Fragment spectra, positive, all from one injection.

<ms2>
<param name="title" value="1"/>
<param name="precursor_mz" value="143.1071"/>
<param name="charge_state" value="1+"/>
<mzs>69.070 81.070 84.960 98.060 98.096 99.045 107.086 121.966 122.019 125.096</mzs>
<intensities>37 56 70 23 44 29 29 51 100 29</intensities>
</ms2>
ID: Ion C8H15O2+, likely [M+H]+ of C8H14O2; structure open. Some main peaks are unassigned, so the spectrum may be mixed. tR 2.1 min.

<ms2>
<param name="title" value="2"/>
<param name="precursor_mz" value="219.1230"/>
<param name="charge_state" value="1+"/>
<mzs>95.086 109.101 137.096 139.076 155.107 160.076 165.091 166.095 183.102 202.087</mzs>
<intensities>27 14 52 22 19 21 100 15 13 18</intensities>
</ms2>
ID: Losses from the precursor: 2 H2O to 183.102, 3 H2O to 165.091, CH2O2 + H2O to 155.107. Small ions: 109.101 C8H13+, 95.086 C7H11+. Formula: undetermined. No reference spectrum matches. tR 2.2 min.

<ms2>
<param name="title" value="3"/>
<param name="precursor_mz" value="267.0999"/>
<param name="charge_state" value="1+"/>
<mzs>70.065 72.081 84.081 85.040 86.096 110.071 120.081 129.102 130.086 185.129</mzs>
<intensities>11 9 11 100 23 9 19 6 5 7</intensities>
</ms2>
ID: Small ions: 120.081 C8H10N+, 86.096 C5H12N+, 85.040 C3H5N2O+, 84.081 C5H10N+, 72.081 C4H10N+, 70.065 C4H8N+. Tentative formulas, best first: C12H16ClN4O+ (79% of fragment height). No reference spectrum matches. tR 1.9 min.

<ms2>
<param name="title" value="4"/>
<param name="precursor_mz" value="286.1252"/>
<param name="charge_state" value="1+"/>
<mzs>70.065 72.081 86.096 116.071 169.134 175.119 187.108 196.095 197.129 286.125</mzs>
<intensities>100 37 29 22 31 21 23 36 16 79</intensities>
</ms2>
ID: Small ions: 116.071 C5H10NO2+, 86.096 C5H12N+, 72.081 C4H10N+, 70.065 C4H8N+. Formula: undetermined. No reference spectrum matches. tR 0.5 min.

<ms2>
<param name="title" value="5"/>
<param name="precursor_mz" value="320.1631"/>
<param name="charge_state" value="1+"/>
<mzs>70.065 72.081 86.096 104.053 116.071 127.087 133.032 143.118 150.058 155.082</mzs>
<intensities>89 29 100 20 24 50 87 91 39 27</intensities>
<annotation>"C4H8N+" "C4H10N+" "C5H12N+" "" "C5H10NO2+" "C6H11N2O+" "" "C7H15N2O+" "" "C7H11N2O2+"</annotation>
</ms2>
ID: Tentative composition C16H22N3O4+. tR 1.9 min.
Chance of each structure for C16H21N3O4 [M+H]+: 0.13 Pro-Gly-Phe, O=C(CNC(=O)C1CCCN1)NC(Cc1ccccc1)C(=O)O | 0.08 Phe-Pro-Gly, NC(Cc1ccccc1)C(=O)N1CCCC1C(=O)NCC(=O)O | 0.06 Gly-Pro-Phe, NCC(=O)N1CCCC1C(=O)NC(Cc1ccccc1)C(=O)O | 0.73 none of these

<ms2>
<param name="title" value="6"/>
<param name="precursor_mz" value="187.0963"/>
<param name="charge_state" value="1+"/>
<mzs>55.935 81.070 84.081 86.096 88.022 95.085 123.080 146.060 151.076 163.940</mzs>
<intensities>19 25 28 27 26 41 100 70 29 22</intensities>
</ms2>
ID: Losses from the precursor: 2 H2O to 151.076, CH2O2 + H2O to 123.080. Small ions: 95.085 C7H11+, 84.081 C5H10N+, 81.070 C6H9+. Formula: undetermined. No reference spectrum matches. tR 1.6 min.

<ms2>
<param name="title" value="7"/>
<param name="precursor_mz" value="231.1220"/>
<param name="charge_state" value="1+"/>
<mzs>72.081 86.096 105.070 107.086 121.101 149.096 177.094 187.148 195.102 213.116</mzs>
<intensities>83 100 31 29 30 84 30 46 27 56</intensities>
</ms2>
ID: Losses from the precursor: 2 H2O to 195.102. Small ions: 107.086 C8H11+, 105.070 C8H9+, 86.096 C5H12N+, 72.081 C4H10N+. Formula: undetermined. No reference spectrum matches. tR 2.5 min.

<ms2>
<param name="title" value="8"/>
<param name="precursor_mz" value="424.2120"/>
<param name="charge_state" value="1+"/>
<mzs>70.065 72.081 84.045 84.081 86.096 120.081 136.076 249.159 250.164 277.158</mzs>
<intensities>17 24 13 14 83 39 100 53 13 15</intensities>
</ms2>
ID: Small ions: 120.081 C8H10N+, 86.096 C5H12N+, 84.081 C5H10N+, 84.045 C4H6NO+, 72.081 C4H10N+, 70.065 C4H8N+. Formula: undetermined. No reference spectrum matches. tR 1.4 min.

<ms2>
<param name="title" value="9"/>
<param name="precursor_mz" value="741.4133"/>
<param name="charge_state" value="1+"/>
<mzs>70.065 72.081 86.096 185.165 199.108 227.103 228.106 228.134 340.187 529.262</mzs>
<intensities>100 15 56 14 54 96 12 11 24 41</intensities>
<annotation>"C4H8N+" "C4H10N+" "C5H12N+" "C10H21N2O+" "C9H15N2O3+" "" "" "C10H18N3O3+" "" ""</annotation>
</ms2>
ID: Ion C33H57N8O11+, likely [M+H]+ of C33H56N8O11; structure open. Class: Polypeptides. tR 2.4 min.

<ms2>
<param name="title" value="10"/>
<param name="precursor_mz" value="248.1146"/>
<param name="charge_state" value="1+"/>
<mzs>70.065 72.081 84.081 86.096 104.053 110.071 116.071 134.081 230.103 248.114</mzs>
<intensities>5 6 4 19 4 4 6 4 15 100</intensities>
<annotation>"C4H8N+" "C4H10N+" "C5H10N+" "" "" "C5H8N3+" "C5H10NO2+" "" "C11H12N5O+" "C11H14N5O2+ (precursor)"</annotation>
</ms2>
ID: Ion C11H14N5O2+, likely [M+H]+ of C11H13N5O2; structure open. tR 1.0 min.

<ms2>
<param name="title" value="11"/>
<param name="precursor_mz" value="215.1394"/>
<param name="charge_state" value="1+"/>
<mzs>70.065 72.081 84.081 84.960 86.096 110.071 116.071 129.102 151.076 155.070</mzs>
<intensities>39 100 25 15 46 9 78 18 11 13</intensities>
<annotation>"C4H8N+" "C4H10N+" "C5H10N+" "" "C5H12N+" "" "C5H10NO2+" "C6H13N2O+" "C9H11O2+" "C8H11O3+"</annotation>
</ms2>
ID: Ion C10H19N2O3+, likely [M+H]+ of C10H18N2O3; structure open. Class: Carboxylic acids and derivatives. tR 1.0 min.

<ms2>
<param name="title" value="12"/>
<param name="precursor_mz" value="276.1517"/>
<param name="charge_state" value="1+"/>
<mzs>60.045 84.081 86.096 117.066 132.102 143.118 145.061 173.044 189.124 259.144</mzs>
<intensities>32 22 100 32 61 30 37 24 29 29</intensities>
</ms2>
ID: Small ions: 86.096 C5H12N+, 84.081 C5H10N+, 60.045 C2H6NO+. Formula: undetermined. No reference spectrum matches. tR 0.8 min.

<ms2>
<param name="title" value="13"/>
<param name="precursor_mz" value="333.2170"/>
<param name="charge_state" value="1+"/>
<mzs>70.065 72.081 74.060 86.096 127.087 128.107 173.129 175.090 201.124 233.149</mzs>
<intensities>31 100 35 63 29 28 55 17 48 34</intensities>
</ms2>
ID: Small ions: 86.096 C5H12N+, 74.060 C3H8NO+, 72.081 C4H10N+, 70.065 C4H8N+. Tentative formulas, best first: C19H29N2O3+ (77% of fragment height). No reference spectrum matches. tR 2.1 min.

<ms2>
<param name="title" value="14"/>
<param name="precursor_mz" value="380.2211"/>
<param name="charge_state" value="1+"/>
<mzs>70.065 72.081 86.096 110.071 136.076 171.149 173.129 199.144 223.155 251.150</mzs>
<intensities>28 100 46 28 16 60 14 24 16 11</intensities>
<annotation>"C4H8N+" "C4H10N+" "C5H12N+" "C5H8N3+" "C8H10NO+" "C9H19N2O+" "C8H17N2O2+" "C10H19N2O2+" "C10H23O5+" "C14H21NO3+•"</annotation>
</ms2>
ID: [M+H]+ of C19H29N3O5; a weak lead is Val-Val-Tyr, CC(C)C(N)C(=O)NC(C(=O)NC(Cc1ccc(O)cc1)C(=O)O)C(C)C or something close to it. Class: Polypeptides. tR 1.8 min.
Chance of each structure for C19H29N3O5 [M+H]+: 0.57 Val-Val-Tyr, CC(C)C(N)C(=O)NC(C(=O)NC(Cc1ccc(O)cc1)C(=O)O)C(C)C | 0.43 none of these

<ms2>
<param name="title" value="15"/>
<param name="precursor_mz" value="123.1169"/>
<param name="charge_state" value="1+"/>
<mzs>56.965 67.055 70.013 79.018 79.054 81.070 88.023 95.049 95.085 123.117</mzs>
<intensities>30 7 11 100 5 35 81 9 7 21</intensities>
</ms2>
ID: Tentative composition C9H15+. Some main peaks are unassigned, so the spectrum may be mixed. tR 2.1 min.

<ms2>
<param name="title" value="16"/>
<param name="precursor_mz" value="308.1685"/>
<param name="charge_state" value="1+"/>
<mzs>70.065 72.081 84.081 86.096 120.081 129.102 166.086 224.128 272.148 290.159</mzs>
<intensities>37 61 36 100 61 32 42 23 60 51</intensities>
<annotation>"C4H8N+" "C4H10N+" "C5H10N+" "C5H12N+" "C8H10N+" "" "C9H12NO2+" "C12H18NO3+" "C13H22NO5+" "C13H24NO6+"</annotation>
</ms2>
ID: Tentative composition C13H26NO7+. tR 1.0 min.

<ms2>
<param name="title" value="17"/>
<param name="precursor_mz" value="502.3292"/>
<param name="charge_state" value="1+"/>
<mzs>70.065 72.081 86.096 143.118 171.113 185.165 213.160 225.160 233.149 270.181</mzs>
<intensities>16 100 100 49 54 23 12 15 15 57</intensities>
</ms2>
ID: Small ions: 86.096 C5H12N+, 72.081 C4H10N+, 70.065 C4H8N+. Formula: undetermined. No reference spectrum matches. tR 2.3 min.

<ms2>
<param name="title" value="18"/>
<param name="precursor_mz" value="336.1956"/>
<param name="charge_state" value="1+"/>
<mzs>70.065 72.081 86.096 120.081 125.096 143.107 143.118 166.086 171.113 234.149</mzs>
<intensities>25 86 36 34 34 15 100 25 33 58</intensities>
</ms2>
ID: Small ions: 120.081 C8H10N+, 86.096 C5H12N+, 72.081 C4H10N+, 70.065 C4H8N+. Tentative formulas, best first: C14H30N3O4S+ (93% of fragment height). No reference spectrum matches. tR 2.2 min.

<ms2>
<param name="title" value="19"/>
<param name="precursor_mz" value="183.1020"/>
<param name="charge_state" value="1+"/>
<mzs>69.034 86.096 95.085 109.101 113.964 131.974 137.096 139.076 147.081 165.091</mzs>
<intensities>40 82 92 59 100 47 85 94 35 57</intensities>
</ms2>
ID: Losses from the precursor: H2O to 165.091, 2 H2O to 147.081, CH2O2 to 137.096, C2H2O3 to 109.101. Small ions: 109.101 C8H13+, 95.085 C7H11+. Formula: undetermined. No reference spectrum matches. tR 2.3 min.

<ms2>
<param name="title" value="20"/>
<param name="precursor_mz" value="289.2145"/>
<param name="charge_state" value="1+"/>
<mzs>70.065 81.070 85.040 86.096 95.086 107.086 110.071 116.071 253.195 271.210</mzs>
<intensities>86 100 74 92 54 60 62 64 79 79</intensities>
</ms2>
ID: Losses from the precursor: 2 H2O to 253.195. Small ions: 107.086 C8H11+, 95.086 C7H11+, 86.096 C5H12N+, 85.040 C3H5N2O+, 81.070 C6H9+, 70.065 C4H8N+. Formula: undetermined. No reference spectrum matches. tR 2.5 min.

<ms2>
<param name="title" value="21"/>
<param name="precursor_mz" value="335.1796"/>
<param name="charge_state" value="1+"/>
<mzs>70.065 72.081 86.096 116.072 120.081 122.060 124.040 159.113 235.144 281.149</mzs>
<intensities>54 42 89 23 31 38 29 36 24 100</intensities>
<annotation>"C4H8N+" "C4H10N+" "C5H12N+" "" "C8H10N+" "C7H8NO+" "C6H6NO2+" "C7H15N2O2+" "C13H19N2O2+" "C14H21N2O4+"</annotation>
</ms2>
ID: Tentative composition C14H27N2O7+. A better scan would help confirm this. tR 0.9 min.

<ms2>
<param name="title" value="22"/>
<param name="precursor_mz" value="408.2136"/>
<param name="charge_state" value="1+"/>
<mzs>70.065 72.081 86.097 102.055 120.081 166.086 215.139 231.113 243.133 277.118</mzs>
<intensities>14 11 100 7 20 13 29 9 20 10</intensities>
<annotation>"C4H8N+" "C4H10N+" "C5H12N+" "C4H8NO2+" "C8H10N+" "C9H12NO2+" "C10H19N2O3+" "C13H15N2O2+" "C11H19N2O4+" "C14H17N2O4+"</annotation>
</ms2>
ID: [M+H]+ of C20H29N3O6; a weak lead is Ile-Glu-Phe, CCC(C)C(N)C(=O)NC(CCC(=O)O)C(=O)NC(Cc1ccccc1)C(=O)O or something close to it. tR 2.5 min.
Chance of each structure for C20H29N3O6 [M+H]+: 0.34 Ile-Glu-Phe, CCC(C)C(N)C(=O)NC(CCC(=O)O)C(=O)NC(Cc1ccccc1)C(=O)O | 0.09 Leu-Glu-Phe, CC(C)CC(N)C(=O)NC(CCC(=O)O)C(=O)NC(Cc1ccccc1)C(=O)O | 0.04 Glu-Ile-Phe, CCC(C)C(NC(=O)C(N)CCC(=O)O)C(=O)NC(Cc1ccccc1)C(=O)O | 0.53 none of these

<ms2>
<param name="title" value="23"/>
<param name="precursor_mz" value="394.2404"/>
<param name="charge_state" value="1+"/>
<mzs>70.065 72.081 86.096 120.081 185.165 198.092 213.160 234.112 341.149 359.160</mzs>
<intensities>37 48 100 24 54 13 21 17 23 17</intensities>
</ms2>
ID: Small ions: 120.081 C8H10N+, 86.096 C5H12N+, 72.081 C4H10N+, 70.065 C4H8N+. Formula: undetermined. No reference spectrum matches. tR 2.1 min.

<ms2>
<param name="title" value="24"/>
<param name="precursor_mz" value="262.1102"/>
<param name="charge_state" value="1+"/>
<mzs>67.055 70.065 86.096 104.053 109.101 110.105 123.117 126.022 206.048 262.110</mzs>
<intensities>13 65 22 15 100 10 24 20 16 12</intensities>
<annotation>"C5H7+" "C4H8N+" "C5H12N+" "C4H10NS+" "C8H13+" "" "C9H15+" "C2H8NO3S+" "C7H12NO4S+" "C11H20NO4S+ (precursor)"</annotation>
</ms2>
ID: Tentative composition C11H20NO4S+. tR 1.5 min.

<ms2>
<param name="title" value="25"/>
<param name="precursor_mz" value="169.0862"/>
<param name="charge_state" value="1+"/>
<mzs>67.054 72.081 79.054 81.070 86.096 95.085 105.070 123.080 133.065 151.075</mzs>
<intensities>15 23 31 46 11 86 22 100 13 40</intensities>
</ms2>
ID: Losses from the precursor: H2O to 151.075, CH2O2 to 123.080, CH2O2 + H2O to 105.070, C2H2O3 to 95.085. Small ions: 105.070 C8H9+, 95.085 C7H11+, 81.070 C6H9+, 79.054 C6H7+, 67.054 C5H7+. Formula: undetermined. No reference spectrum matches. tR 1.9 min.

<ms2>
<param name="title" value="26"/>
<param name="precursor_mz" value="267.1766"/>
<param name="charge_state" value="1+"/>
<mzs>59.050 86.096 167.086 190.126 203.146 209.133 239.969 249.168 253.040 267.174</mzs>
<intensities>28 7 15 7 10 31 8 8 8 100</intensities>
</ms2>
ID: Losses from the precursor: H2O to 249.168. Small ions: 59.050 C3H7O+. Formula: undetermined. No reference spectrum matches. tR 2.5 min.

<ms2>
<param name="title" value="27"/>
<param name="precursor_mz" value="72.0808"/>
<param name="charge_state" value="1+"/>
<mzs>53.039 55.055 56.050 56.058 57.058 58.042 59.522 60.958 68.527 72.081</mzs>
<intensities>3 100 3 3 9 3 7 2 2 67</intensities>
<annotation>"" "C4H7+" "" "" "" "" "" "" "" "C4H10N+ (precursor)"</annotation>
</ms2>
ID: Ion formula C4H10N+; adduct and structure open. Possibly formed in the source. tR 1.0 min.

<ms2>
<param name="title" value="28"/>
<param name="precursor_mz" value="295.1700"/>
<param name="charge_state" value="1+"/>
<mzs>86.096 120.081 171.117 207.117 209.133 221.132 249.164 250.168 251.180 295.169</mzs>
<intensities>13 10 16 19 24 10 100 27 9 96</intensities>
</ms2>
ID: Losses from the precursor: CH2O2 to 249.164. Small ions: 171.117 C13H15+, 120.081 C8H10N+, 86.096 C5H12N+. Formula: undetermined. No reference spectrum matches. tR 2.5 min.

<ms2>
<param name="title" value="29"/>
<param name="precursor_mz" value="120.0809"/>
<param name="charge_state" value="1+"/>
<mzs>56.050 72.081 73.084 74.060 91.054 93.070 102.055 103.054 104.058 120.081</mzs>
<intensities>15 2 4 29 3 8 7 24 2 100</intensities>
<annotation>"C3H6N+" "" "" "" "C7H7+" "C7H9+" "" "C8H7+" "" "C8H10N+ (precursor)"</annotation>
</ms2>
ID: Ion formula C8H10N+; adduct and structure open. tR 0.7 min.

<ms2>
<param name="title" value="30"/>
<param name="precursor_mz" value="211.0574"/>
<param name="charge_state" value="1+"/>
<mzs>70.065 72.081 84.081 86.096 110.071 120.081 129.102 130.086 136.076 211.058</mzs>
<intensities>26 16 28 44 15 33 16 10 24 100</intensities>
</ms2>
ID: Formula: undetermined. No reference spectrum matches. tR 1.0 min.

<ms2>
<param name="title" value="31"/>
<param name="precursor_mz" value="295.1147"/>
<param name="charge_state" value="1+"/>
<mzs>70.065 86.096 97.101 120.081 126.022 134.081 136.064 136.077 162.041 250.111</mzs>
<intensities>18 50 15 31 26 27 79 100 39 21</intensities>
<annotation>"C4H8N+" "C5H12N+" "C7H13+" "C8H10N+" "" "C5H12NO3+" "C7H8N2O+•" "" "C6H4N5O+" ""</annotation>
</ms2>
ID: Tentative composition C11H15N6O4+. tR 1.8 min.

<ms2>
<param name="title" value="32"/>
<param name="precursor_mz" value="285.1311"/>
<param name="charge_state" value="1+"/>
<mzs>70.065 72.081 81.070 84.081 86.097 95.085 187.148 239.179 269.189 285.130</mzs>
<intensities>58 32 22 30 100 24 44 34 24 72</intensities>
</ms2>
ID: Small ions: 95.085 C7H11+, 86.097 C5H12N+, 84.081 C5H10N+, 81.070 C6H9+, 72.081 C4H10N+, 70.065 C4H8N+. Formula: undetermined. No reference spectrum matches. tR 2.5 min.

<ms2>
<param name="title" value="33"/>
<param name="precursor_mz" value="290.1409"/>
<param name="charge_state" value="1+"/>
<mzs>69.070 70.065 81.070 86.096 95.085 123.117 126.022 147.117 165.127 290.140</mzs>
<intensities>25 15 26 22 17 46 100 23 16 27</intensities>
<annotation>"C5H9+" "C4H8N+" "C6H9+" "C5H12N+" "C7H11+" "C9H15+" "C2H8NO3S+" "C11H15+" "C11H17O+" "C13H24NO4S+ (precursor)"</annotation>
</ms2>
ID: Ion C13H24NO4S+, likely [M+H]+ of C13H23NO4S; structure open. tR 2.4 min.
Chance of each structure for C13H23NO4S [M+H]+: 0.17 CC(C)=CCCC(C)=CCC(=O)NCCS(=O)(=O)O (in silico) | 0.83 none of these

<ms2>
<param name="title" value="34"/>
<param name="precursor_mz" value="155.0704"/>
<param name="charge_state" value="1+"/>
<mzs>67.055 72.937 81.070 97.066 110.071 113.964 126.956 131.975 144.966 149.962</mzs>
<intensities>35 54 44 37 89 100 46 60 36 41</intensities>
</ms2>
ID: Losses from the precursor: C2H2O3 to 81.070. Small ions: 97.066 C6H9O+, 81.070 C6H9+, 67.055 C5H7+. Formula: undetermined. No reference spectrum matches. tR 1.3 min.

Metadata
Species: Mus musculus
Mass spectrometer: Q-Exactive
Preparation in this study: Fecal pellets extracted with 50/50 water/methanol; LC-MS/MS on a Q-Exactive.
Run details: treatment: room air control; medium: high-fat diet; dose: 4 weeks; setting: On counter; extract: 50/50 water/methanol; cage: 11; latitude and longitude as deposited: 32.84 N, 117.26 W; time: collection 5; genotype: LDLR knockout; material: feces
Dataset: Mouse Fecal Metabolites
Accession: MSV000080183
